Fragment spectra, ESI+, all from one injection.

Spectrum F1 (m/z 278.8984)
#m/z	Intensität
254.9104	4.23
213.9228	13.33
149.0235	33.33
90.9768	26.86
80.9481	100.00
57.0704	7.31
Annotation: Likely inorganic or metal-containing ion. Estimated probability 0.80. It comes off at 0.3 min.

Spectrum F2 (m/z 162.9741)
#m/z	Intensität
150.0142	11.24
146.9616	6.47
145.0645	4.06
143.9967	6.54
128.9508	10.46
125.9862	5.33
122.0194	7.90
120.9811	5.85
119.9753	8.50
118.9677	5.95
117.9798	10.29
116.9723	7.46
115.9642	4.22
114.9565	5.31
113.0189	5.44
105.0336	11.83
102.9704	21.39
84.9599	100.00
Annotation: Likely inorganic or metal-containing ion. Estimated probability 0.80. It comes off at 0.3 min.

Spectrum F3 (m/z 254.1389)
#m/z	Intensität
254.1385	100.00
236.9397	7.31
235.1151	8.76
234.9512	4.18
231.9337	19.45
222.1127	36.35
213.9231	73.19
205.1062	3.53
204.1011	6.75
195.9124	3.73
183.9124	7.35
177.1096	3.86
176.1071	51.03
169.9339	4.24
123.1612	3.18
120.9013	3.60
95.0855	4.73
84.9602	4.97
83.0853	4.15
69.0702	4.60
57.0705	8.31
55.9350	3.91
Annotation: Neutral losses: CH4O to 222.1127. Fragments with one fitting formula: 95.0855 C7H11+, 83.0853 C6H11+, 69.0702 C5H9+, 57.0705 C4H9+. It comes off at 0.4 min.

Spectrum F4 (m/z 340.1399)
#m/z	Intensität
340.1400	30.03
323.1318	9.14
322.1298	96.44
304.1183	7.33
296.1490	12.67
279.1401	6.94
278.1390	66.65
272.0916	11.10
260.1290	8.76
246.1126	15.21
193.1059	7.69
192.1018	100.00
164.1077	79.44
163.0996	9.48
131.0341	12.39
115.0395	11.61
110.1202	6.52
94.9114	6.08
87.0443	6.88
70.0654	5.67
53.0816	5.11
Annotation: Best ion formula, uncertain: C16H22NO7+. Estimated probability 0.65. It comes off at 0.4 min.
Peak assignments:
  70.0654 C4H8N+
  87.0443 C4H7O2+
  115.0395 C5H7O3+
  131.0341 C5H7O4+
  164.1077 C10H14NO+
  192.1018 C11H14NO2+
  246.1126 C14H16NO3+
  260.1290 C15H18NO3+
  272.0916 C15H14NO4+
  278.1390 C15H20NO4+
  296.1490 C15H22NO5+
  304.1183 C16H18NO5+
  322.1298 C16H20NO6+
  340.1400 C16H22NO7+ (precursor)

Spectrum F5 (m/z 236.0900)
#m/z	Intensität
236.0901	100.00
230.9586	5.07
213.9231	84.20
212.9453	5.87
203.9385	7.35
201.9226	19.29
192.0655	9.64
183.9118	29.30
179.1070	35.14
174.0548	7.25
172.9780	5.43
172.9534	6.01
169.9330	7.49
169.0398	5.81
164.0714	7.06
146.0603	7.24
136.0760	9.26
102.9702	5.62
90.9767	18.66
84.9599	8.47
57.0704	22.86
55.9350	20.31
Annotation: Best ion formula, uncertain: C12H14NO4+. A better scan would help confirm this. It comes off at 0.6 min.

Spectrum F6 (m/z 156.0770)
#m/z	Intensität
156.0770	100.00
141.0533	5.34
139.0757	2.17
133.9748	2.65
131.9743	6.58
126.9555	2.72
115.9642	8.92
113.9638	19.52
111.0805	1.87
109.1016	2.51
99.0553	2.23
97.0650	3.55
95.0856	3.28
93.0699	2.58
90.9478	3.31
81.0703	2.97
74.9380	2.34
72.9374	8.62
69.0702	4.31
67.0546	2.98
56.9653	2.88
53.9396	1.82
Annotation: C6H10N3O2+; most likely C6H9N3O2 as [M+H]+. No structure assigned. It comes off at 0.8 min.

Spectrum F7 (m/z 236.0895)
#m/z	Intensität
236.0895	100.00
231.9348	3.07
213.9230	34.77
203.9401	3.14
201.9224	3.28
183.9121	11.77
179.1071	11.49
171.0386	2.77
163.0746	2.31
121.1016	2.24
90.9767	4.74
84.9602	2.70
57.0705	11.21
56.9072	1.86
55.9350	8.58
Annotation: Ion formula C10H15NNaO4+; adduct and structure open. Another ion of the same compound would help confirm this. It comes off at 1.7 min.

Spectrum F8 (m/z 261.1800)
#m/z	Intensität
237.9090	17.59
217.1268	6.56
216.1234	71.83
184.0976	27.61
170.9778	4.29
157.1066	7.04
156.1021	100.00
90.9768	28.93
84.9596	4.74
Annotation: Best ion formula, uncertain: C12H25N2O4+. Estimated probability 0.64. It comes off at 1.9 min.
Peak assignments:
  156.1021 C8H14NO2+
  184.0976 C9H14NO3+
  216.1234 C10H18NO4+

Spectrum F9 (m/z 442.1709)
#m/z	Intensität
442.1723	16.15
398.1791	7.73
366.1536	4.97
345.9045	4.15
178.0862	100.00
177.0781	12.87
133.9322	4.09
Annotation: Best ion formula, uncertain: C20H28NO10+. Estimated probability 0.68. It comes off at 1.9 min.
Peak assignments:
  178.0862 C10H12NO2+
  366.1536 C18H24NO7+
  398.1791 C19H28NO8+
  442.1723 C20H28NO10+ (precursor)

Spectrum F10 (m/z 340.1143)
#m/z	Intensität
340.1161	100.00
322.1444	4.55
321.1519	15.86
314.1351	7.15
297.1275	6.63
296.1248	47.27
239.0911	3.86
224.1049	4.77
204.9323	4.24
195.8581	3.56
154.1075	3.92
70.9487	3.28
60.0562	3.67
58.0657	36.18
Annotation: Neutral losses: CO2 to 296.1248. Fragments with one fitting formula: 58.0657 C3H8N+. It comes off at 2.1 min.

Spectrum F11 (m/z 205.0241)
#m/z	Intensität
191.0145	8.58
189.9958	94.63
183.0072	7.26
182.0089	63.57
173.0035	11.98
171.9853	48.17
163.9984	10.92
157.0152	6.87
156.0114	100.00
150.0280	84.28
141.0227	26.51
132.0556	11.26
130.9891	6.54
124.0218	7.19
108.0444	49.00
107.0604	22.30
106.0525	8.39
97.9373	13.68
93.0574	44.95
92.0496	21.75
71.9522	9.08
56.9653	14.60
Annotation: Unassigned. It comes off at 2.1 min.

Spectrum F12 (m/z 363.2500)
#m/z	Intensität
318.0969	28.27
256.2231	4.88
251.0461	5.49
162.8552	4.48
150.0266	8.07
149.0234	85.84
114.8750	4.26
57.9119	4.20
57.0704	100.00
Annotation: Tentatively Diheptyl phthalate, CCCCCCCOC(=O)c1ccccc1C(=O)OCCCCCCC or a related isomer (C22H34O4, [M+H]+). Estimated probability 0.63. It comes off at 2.3 min.
Peak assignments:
  57.0704 C4H9+
  149.0234 C8H5O3+
Ranked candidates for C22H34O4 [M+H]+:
  Diisoheptyl phthalate, CC(C)CCCCOC(=O)c1ccccc1C(=O)OCCCCC(C)C: 0.30
  Diheptyl phthalate, CCCCCCCOC(=O)c1ccccc1C(=O)OCCCCCCC: 0.13
  bis(4,4-dimethylpentyl) benzene-1,2-dicarboxylate, CC(C)(C)CCCOC(=O)c1ccccc1C(=O)OCCCC(C)(C)C: 0.08
  bis(2-ethylpentyl) benzene-1,2-dicarboxylate, CCCC(CC)COC(=O)c1ccccc1C(=O)OCC(CC)CCC: 0.05
  bis(4-methylhexyl) benzene-1,2-dicarboxylate, CCC(C)CCCOC(=O)c1ccccc1C(=O)OCCCC(C)CC: 0.05
  not listed: 0.39

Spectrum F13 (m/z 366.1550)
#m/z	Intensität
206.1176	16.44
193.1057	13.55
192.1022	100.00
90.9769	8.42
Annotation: Best ion formula, uncertain: C18H24NO7+. Another ion of the same compound would help confirm this. Estimated probability 0.53. It comes off at 2.3 min.
Peak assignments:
  192.1022 C11H14NO2+
  206.1176 C12H16NO2+

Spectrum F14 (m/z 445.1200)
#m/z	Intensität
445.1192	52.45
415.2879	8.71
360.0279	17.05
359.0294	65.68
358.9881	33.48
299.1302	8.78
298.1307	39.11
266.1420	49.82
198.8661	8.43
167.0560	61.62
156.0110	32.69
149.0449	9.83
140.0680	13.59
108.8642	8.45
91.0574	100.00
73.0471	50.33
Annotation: Tentatively alacepril, CC(=O)SCC(C)C(=O)N1CCCC1C(=O)NC(Cc1ccccc1)C(=O)O or a related isomer (C20H26N2O5S, [M+K]+). It comes off at 2.4 min.

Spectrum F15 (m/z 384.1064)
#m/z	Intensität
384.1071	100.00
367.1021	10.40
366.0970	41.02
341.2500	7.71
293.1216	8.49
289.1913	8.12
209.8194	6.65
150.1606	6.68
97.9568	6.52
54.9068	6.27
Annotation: Neutral losses: H2O to 366.0970. Formula candidates: C13H23NO10P+ (score 0.79, explains 44%). The first would be C13H22NO10P as [M+H]+. It comes off at 2.6 min.

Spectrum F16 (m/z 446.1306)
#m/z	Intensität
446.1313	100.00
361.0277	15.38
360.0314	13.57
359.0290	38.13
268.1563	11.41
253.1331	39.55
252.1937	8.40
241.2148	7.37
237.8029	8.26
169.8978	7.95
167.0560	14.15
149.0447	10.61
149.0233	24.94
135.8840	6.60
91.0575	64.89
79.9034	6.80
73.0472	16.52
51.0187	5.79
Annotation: Likely metal adduct ion. Estimated probability 0.65. It comes off at 2.7 min.

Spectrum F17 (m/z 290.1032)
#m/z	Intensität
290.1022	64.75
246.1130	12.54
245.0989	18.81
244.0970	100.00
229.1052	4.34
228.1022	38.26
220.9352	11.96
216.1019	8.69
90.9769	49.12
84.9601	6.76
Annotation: Neutral losses: CO2 to 246.1130, CH2O2 to 244.0970. It comes off at 2.8 min.

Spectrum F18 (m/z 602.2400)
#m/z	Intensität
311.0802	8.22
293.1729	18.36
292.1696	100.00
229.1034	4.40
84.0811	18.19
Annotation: Fragments with one fitting formula: 84.0811 C5H10N+. Often a marker: 84.0811 (lysine or pipecolate immonium); isomers are possible. Formula candidates: C34H36NO9+ (score 0.14, explains 87%). It comes off at 3.2 min.

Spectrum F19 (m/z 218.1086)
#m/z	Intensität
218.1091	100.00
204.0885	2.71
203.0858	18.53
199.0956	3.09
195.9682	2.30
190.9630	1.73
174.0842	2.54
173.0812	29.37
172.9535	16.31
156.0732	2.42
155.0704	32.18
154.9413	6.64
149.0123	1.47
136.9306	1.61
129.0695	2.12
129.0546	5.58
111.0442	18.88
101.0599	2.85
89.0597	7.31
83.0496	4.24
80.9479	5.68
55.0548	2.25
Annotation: Not annotated. It comes off at 3.7 min.

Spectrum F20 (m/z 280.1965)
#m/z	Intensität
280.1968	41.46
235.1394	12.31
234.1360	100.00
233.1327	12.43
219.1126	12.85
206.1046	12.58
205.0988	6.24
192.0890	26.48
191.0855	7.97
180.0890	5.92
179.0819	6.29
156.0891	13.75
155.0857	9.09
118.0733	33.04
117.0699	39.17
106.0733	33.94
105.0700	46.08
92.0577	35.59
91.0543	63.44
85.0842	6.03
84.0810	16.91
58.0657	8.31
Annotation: Best ion formula, uncertain: C20H24N+. What was isolated is the M+2 isotope of that ion. It comes off at 3.7 min.

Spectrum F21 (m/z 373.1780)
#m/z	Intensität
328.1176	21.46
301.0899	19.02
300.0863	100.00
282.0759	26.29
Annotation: Best ion formula, uncertain: C20H30KO4+. Another ion of the same compound would help confirm this. Some main peaks are unassigned, so the spectrum may be mixed. It comes off at 3.8 min.

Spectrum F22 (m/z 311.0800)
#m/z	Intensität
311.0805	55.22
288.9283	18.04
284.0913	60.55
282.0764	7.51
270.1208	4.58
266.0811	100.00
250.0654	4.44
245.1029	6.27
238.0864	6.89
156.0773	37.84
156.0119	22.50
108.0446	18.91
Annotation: Ion formula C12H15N4O4S+; adduct and structure open. It comes off at 3.9 min.

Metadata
Instrument: Q Exactive
Study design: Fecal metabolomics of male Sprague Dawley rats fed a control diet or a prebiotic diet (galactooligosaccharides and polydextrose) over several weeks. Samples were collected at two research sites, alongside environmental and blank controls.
Run type: standard
Material: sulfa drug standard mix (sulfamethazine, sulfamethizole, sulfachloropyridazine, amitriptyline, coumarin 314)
Title: ONR RatStudy
